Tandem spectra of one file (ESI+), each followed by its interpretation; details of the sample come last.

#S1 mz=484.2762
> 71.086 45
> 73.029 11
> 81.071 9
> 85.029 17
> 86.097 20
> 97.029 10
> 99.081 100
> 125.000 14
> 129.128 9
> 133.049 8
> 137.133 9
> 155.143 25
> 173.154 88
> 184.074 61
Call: Small ions: 173.154 C10H21O2+, 155.143 C10H19O+, 137.133 C10H17+, 129.128 C8H17O+, 99.081 C6H11O+, 97.029 C5H5O2+, 86.097 C5H12N+. Energy setting: 27.5.

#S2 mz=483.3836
> 69.071 8 "C5H9+"
> 81.071 12 "C6H9+"
> 83.050 8 "C5H7O+"
> 93.070 8 "C7H9+"
> 95.086 24 "C7H11+"
> 107.086 15 "C8H11+"
> 109.102 11 "C8H13+"
> 119.086 9 "C9H11+"
> 121.102 14 "C9H13+"
> 123.117 7 "C9H15+"
> 135.117 12 "C10H15+"
> 149.096 20 "C10H13O+"
> 287.237 8 "C20H31O+ loss of C12H20O2"
> 483.384 100 "C32H51O3+ (precursor)"
Call: Tentative composition C32H51O3+. The call may need more than this one scan. Estimated probability 0.71. Energy setting: 27.5.

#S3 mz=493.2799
> 55.055 51 "C4H7+"
> 67.055 78 "C5H7+"
> 79.055 53 "C6H7+"
> 81.034 84 "C5H5O+"
> 81.071 61 "C6H9+"
> 91.055 52 "C7H7+"
> 93.070 59 "C7H9+"
> 95.050 52 "C6H7O+"
> 107.086 40 "C8H11+"
> 193.122 47 "C12H17O2+"
> 211.133 44 "C12H19O3+"
> 227.128 65 "C12H19O4+"
> 475.269 47 "C27H39O7+ loss of H2O"
> 493.279 100 "C27H41O8+ (precursor)"
Call: Tentative composition C27H41O8+. Estimated probability 0.81. Energy setting: 27.5.

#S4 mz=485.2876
> 55.055 11 "C4H7+"
> 57.034 10 "C3H5O+"
> 57.071 29 "C4H9+"
> 67.055 11 "C5H7+"
> 69.071 7 "C5H9+"
> 71.087 21 "C5H11+"
> 81.071 17 "C6H9+"
> 83.086 6 "C6H11+"
> 85.102 11 "C6H13+"
> 95.086 14 "C7H11+"
> 98.985 11 "H4O4P+"
> 109.102 8 "C8H13+"
> 133.102 7 "C10H13+"
> 313.274 100 "C19H37O3+ loss of C3H9O6P"
Call: A weak lead: LPG 16:0, C22H45O9P, [M+H]+. Estimated probability 0.66. Energy setting: 27.5.

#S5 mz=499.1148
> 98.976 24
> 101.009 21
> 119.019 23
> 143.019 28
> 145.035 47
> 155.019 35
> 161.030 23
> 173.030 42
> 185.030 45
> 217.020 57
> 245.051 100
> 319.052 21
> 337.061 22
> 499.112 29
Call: Mass differences fit C6H12O6 to 319.052. Tentative formulas, best first: C22H24N2NaO8S+ 0.30. Energy setting: 27.5.

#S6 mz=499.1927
> 85.029 6 "C4H5O2+"
> 126.092 9 "C7H12NO+"
> 152.071 31 "C8H10NO2+"
> 153.018 13 "C7H5O4+"
> 166.050 56 "C8H8NO3+"
> 176.034 8 "C9H6NO3+"
> 182.045 10 "C8H8NO4+"
> 194.046 6 "C9H8NO4+"
> 271.108 11 "C15H15N2O3+"
> 283.108 45
> 289.119 8 "C15H17N2O4+"
> 301.118 37 "C16H17N2O4+ loss of C6H14O7"
> 319.129 100 "C16H19N2O5+ loss of C6H12O6"
> 379.084 14
Call: Likely formula C22H30N2O11 ([M+H]+, ion C22H31N2O11+). Estimated probability 0.82. Energy setting: 27.5.

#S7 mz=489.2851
> 55.055 37 "C4H7+"
> 67.055 65 "C5H7+"
> 79.055 100 "C6H7+"
> 81.071 66 "C6H9+"
> 91.055 85 "C7H7+"
> 93.071 83 "C7H9+"
> 95.086 38 "C7H11+"
> 105.070 52 "C8H9+"
> 107.086 32 "C8H11+"
> 119.086 35 "C9H11+"
> 145.101 29 "C11H13+"
> 147.117 36 "C11H15+"
> 163.112 30 "C11H15O+"
> 489.283 60 "C28H41O7+ (precursor)"
Call: Tentative composition C28H41O7+. Estimated probability 0.81. Energy setting: 27.5.

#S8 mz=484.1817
> 58.066 4
> 70.066 100 "C4H8N+"
> 85.029 6 "C4H5O2+"
> 97.029 3
> 137.060 4
> 165.055 17 "C9H9O3+"
> 184.073 3
> 191.070 4 "C11H11O3+"
> 205.049 3
> 219.065 24 "C12H11O4+"
> 247.060 12 "C13H11O5+"
> 265.070 8 "C13H13O6+"
> 322.129 64 "C16H20NO6+ loss of C6H10O5"
> 484.182 15 "C22H30NO11+ (precursor)"
Call: Tentative composition C22H30NO11+. Estimated probability 0.81. Energy setting: 27.5.

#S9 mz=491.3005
> 55.055 35 "C4H7+"
> 67.055 51 "C5H7+"
> 79.055 71 "C6H7+"
> 81.071 45 "C6H9+"
> 91.055 37 "C7H7+"
> 93.070 49 "C7H9+"
> 95.050 35 "C6H7O+"
> 107.050 54 "C7H7O+"
> 121.065 41 "C8H9O+"
> 131.086 30 "C10H11+"
> 367.227 39
> 385.238 46 "C24H33O4+ loss of C4H10O3"
> 459.274 100 "C27H39O6+ loss of CH4O"
> 491.303 100 "C28H43O7+ (precursor)"
Call: Tentative composition C28H43O7+. Estimated probability 0.56. Energy setting: 27.5.

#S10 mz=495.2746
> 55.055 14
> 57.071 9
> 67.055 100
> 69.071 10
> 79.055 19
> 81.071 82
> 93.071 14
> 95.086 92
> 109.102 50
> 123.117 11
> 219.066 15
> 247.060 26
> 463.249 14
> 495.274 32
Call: Mass differences fit CH4O to 463.249. Small ions: 123.117 C9H15+, 109.102 C8H13+, 95.086 C7H11+. Energy setting: 27.5.

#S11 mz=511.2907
> 55.055 57 "C4H7+"
> 67.055 95 "C5H7+"
> 79.055 94 "C6H7+"
> 81.034 100 "C5H5O+"
> 81.071 85 "C6H9+"
> 85.029 45 "C4H5O2+"
> 91.055 90 "C7H7+"
> 93.070 63 "C7H9+"
> 95.050 63 "C6H7O+"
> 105.070 55 "C8H9+"
> 119.086 42 "C9H11+"
> 193.123 75 "C12H17O2+"
> 211.133 89 "C12H19O3+"
> 511.289 61 "C27H43O9+ (precursor)"
Call: Likely formula C27H42O9 ([M+H]+, ion C27H43O9+). Estimated probability 0.75. Energy setting: 27.5.

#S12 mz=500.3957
> 55.055 26 "C4H7+"
> 57.034 14 "C3H5O+"
> 57.071 12 "C4H9+"
> 67.055 82 "C5H7+"
> 69.071 28 "C5H9+"
> 81.071 18 "C6H9+"
> 83.086 29 "C6H11+"
> 95.086 12 "C7H11+"
> 97.102 19 "C7H13+"
> 109.102 77 "C8H13+"
> 173.117 22 "C9H17O3+"
> 229.144 100 "C12H21O4+"
> 311.258 72 "C19H35O3+ loss of C9H19NO3"
> 465.358 58 "C28H49O5+ loss of H2O + NH3"
Call: Likely formula C28H50O6 ([M+NH4]+, ion C28H54NO6+). Estimated probability 0.96. Energy setting: 27.5.

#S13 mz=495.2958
> 67.055 37 "C5H7+"
> 79.055 41 "C6H7+"
> 81.034 86 "C5H5O+"
> 81.071 44 "C6H9+"
> 83.086 33 "C6H11+"
> 85.029 46 "C4H5O2+"
> 91.055 51 "C7H7+"
> 93.070 28 "C7H9+"
> 95.050 39 "C6H7O+"
> 105.070 33 "C8H9+"
> 119.086 27 "C9H11+"
> 193.122 82 "C12H17O2+"
> 211.133 100 "C12H19O3+"
> 495.295 70 "C27H43O8+ (precursor)"
Call: Tentative composition C27H43O8+. Estimated probability 0.83. Energy setting: 27.5.

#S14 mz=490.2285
> 67.055 9 "C5H7+"
> 81.071 8 "C6H9+"
> 107.086 8 "C8H11+"
> 109.102 100 "C8H13+"
> 119.086 8 "C9H11+"
> 135.117 16 "C10H15+"
> 151.076 15 "C9H11O2+"
> 153.018 16 "C7H5O4+"
> 154.022 8
> 165.127 11 "C11H17O+"
> 175.148 8 "C13H19+"
> 193.158 15 "C13H21O+"
> 207.138 41 "C13H19O2+"
> 211.169 14 "C13H23O2+"
Call: Likely formula C22H32O11 ([M+NH4]+, ion C22H36NO11+). Estimated probability 0.75. Energy setting: 27.5.

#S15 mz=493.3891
> 55.055 20 "C4H7+"
> 57.071 39 "C4H9+"
> 67.055 73 "C5H7+"
> 69.071 24 "C5H9+"
> 71.086 28 "C5H11+"
> 79.055 35 "C6H7+"
> 81.071 49 "C6H9+"
> 83.086 23 "C6H11+"
> 93.071 42 "C7H9+"
> 95.086 36 "C7H11+"
> 107.086 23 "C8H11+"
> 109.102 35 "C8H13+"
> 135.117 44 "C10H15+"
> 493.389 100 "C30H53O5+ (precursor)"
Call: Tentative composition C30H53O5+. Energy setting: 27.5.

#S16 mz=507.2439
> 79.055 11 "C6H7+"
> 81.071 28 "C6H9+"
> 85.029 13 "C4H5O2+"
> 85.065 100 "C5H9O+"
> 91.055 11 "C7H7+"
> 93.071 28 "C7H9+"
> 95.086 12 "C7H11+"
> 97.065 19 "C6H9O+"
> 107.086 19 "C8H11+"
> 121.101 47 "C9H13+"
> 149.132 28 "C11H17+"
> 177.128 23 "C12H17O+"
> 195.138 71 "C12H19O2+"
> 213.149 45 "C12H21O3+"
Call: Tentative composition C23H39O12+. Estimated probability 0.63. Energy setting: 27.5.

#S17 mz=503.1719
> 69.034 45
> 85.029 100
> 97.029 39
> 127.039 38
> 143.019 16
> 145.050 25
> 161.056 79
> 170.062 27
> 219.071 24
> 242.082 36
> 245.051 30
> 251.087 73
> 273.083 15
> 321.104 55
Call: Small ions: 145.050 C6H9O4+, 127.039 C6H7O3+, 97.029 C5H5O2+, 85.029 C4H5O2+. Energy setting: 27.5.

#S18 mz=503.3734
> 55.055 37 "C4H7+"
> 67.055 63 "C5H7+"
> 69.071 30 "C5H9+"
> 79.055 39 "C6H7+"
> 81.034 50 "C5H5O+"
> 81.071 92 "C6H9+"
> 83.086 31 "C6H11+"
> 91.055 31 "C7H7+"
> 93.071 34 "C7H9+"
> 95.086 25 "C7H11+"
> 97.102 18 "C7H13+"
> 105.070 19 "C8H9+"
> 193.122 18 "C12H17O2+"
> 503.374 100 "C31H51O5+ (precursor)"
Call: Tentative composition C31H51O5+. Estimated probability 0.77. Energy setting: 27.5.

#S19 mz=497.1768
> 69.071 47 "C5H9+"
> 85.029 8 "C4H5O2+"
> 97.065 10 "C6H9O+"
> 122.060 6 "C7H8NO+"
> 150.055 62 "C8H8NO2+"
> 166.050 13 "C8H8NO3+"
> 218.118 18 "C13H16NO2+"
> 228.102 10 "C14H14NO2+"
> 246.113 16 "C14H16NO3+"
> 287.102 6 "C15H15N2O4+"
> 289.118 7 "C15H17N2O4+"
> 299.103 7 "C16H15N2O4+ loss of C6H14O7"
> 317.113 29 "C16H17N2O5+ loss of C6H12O6"
> 335.124 100 "C16H19N2O6+ loss of C6H10O5"
Call: Likely formula C22H28N2O11 ([M+H]+, ion C22H29N2O11+). Estimated probability 0.71. Energy setting: 27.5.

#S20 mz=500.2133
> 69.034 2
> 81.034 2
> 85.029 2
> 94.042 2
> 122.037 3
> 122.060 1
> 137.060 100 "C8H9O2+"
> 153.018 2
> 179.070 1
> 181.065 1
> 273.112 5 "C16H17O4+"
> 338.024 2
> 338.123 2
> 482.064 2
Call: [M+NH4]+ of C23H30O11; a weak lead is COc1cc(C(CO)C(O)c2ccc(OC3OC(CO)C(O)C(O)C3O)c(OC)c2)ccc1O or something close to it. Estimated probability 0.50. Energy setting: 27.5.
Chance of each structure for C23H30O11 [M+NH4]+: Hovetrichoside A, COc1cc(C(CO)C(OC2OC(CO)C(O)C(O)C2O)c2ccc(O)c(OC)c2)ccc1O: 0.12; COc1cc(C(CO)C(O)c2ccc(OC3OC(CO)C(O)C(O)C3O)c(OC)c2)ccc1O: 0.11; none of these: 0.77

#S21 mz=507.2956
> 55.019 25 "C3H3O+"
> 55.055 34 "C4H7+"
> 67.055 89 "C5H7+"
> 79.055 100 "C6H7+"
> 81.071 62 "C6H9+"
> 91.055 79 "C7H7+"
> 93.070 71 "C7H9+"
> 95.050 37 "C6H7O+"
> 95.086 39 "C7H11+"
> 105.070 45 "C8H9+"
> 107.086 28 "C8H11+"
> 119.086 27 "C9H11+"
> 147.117 34 "C11H15+"
> 507.294 32 "C28H43O8+ (precursor)"
Call: Tentative composition C28H43O8+. Estimated probability 0.81. Energy setting: 27.5.

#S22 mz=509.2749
> 55.055 43 "C4H7+"
> 67.055 53 "C5H7+"
> 79.055 44 "C6H7+"
> 81.034 63 "C5H5O+"
> 81.071 50 "C6H9+"
> 83.086 38 "C6H11+"
> 91.055 63 "C7H7+"
> 93.070 46 "C7H9+"
> 105.070 49 "C8H9+"
> 119.086 34 "C9H11+"
> 133.101 47 "C10H13+"
> 193.123 56 "C12H17O2+"
> 211.133 65 "C12H19O3+"
> 509.275 100 "C27H41O9+ (precursor)"
Call: Tentative composition C27H41O9+. Estimated probability 0.79. Energy setting: 27.5.

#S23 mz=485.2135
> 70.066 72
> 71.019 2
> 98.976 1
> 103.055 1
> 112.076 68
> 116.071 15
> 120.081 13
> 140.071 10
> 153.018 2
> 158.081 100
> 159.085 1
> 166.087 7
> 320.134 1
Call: Small ions: 166.087 C9H12NO2+, 158.081 C7H12NO3+, 140.071 C7H10NO2+, 120.081 C8H10N+, 116.071 C5H10NO2+, 112.076 C6H10NO+. Energy setting: 27.5.

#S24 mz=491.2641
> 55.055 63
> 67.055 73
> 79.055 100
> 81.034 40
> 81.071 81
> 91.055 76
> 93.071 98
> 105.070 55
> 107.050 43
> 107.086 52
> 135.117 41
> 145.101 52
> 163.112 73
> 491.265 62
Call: Small ions: 163.112 C11H15O+, 145.101 C11H13+, 135.117 C10H15+, 107.086 C8H11+, 107.050 C7H7O+, 105.070 C8H9+, 93.071 C7H9+, 91.055 C7H7+. Possible markers: 91.055 (benzyl or tropylium). Energy setting: 27.5.

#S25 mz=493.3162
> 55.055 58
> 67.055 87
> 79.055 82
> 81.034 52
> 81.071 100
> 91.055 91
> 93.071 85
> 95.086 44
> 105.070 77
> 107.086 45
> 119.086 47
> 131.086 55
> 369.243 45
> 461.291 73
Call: Mass differences fit CH4O to 461.291. Small ions: 131.086 C10H11+, 119.086 C9H11+, 107.086 C8H11+, 105.070 C8H9+, 93.071 C7H9+, 91.055 C7H7+. Possible markers: 91.055 (benzyl or tropylium). Energy setting: 27.5.

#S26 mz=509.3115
> 55.055 56 "C4H7+"
> 67.055 90 "C5H7+"
> 79.055 86 "C6H7+"
> 81.034 51 "C5H5O+"
> 81.071 100 "C6H9+"
> 91.055 82 "C7H7+"
> 93.071 78 "C7H9+"
> 95.050 73 "C6H7O+"
> 95.086 47 "C7H11+"
> 105.070 45 "C8H9+"
> 107.050 48 "C7H7O+"
> 107.086 46 "C8H11+"
> 109.065 48 "C7H9O+"
> 109.101 39 "C8H13+"
Call: Tentative composition C28H45O8+. Estimated probability 0.78. Energy setting: 27.5.

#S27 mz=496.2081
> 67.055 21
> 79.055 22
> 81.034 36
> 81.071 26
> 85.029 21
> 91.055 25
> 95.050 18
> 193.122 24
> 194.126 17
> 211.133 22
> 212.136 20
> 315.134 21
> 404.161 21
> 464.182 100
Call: Mass differences fit CH4O to 464.182. Small ions: 95.050 C6H7O+, 91.055 C7H7+. Possible markers: 91.055 (benzyl or tropylium). Energy setting: 27.5.

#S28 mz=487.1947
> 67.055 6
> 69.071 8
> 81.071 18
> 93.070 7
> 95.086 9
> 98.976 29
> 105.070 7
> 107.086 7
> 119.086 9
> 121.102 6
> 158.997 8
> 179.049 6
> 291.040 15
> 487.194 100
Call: Small ions: 121.102 C9H13+, 119.086 C9H11+, 107.086 C8H11+, 105.070 C8H9+, 95.086 C7H11+, 93.070 C7H9+. Energy setting: 27.5.

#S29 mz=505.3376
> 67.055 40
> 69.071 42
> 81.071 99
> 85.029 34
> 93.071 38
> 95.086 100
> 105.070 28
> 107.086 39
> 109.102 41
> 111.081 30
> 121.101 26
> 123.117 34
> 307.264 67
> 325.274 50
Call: Mass differences fit C6H12O6 to 325.274. Small ions: 123.117 C9H15+, 121.101 C9H13+, 111.081 C7H11O+, 109.102 C8H13+, 107.086 C8H11+, 105.070 C8H9+, 95.086 C7H11+, 93.071 C7H9+. Energy setting: 27.5.

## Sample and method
Organism listed for the study: Toxicodendron succedaneum
Acquired on: Q Exactive
Project: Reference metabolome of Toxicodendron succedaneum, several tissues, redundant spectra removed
